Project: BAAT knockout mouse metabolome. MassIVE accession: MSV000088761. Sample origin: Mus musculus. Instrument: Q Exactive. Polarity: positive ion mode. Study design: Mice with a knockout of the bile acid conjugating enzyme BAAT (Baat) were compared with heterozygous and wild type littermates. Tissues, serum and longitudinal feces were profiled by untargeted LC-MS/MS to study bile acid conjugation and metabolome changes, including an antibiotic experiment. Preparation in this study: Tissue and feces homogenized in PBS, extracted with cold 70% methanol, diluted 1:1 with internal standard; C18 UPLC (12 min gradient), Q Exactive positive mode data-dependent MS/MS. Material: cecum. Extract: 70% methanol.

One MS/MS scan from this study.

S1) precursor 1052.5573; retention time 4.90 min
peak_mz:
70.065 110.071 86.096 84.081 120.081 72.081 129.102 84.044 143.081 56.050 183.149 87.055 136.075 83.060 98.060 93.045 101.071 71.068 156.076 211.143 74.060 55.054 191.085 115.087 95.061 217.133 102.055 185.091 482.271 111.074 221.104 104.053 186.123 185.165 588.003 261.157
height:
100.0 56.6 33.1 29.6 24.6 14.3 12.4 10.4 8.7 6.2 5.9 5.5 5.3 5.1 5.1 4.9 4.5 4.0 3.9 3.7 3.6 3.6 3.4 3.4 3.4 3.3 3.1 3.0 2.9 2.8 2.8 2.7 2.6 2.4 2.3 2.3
Small ions: 143.081 C6H11N2O2+, 136.075 C8H10NO+, 129.102 C6H13N2O+, 120.081 C8H10N+, 110.071 C5H8N3+, 98.060 C5H8NO+, 87.055 C3H7N2O+, 86.096 C5H12N+, 84.081 C5H10N+, 84.044 C4H6NO+, 83.060 C4H7N2+, 72.081 C4H10N+, 70.065 C4H8N+, 56.050 C3H6N+. No confident formula. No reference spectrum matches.
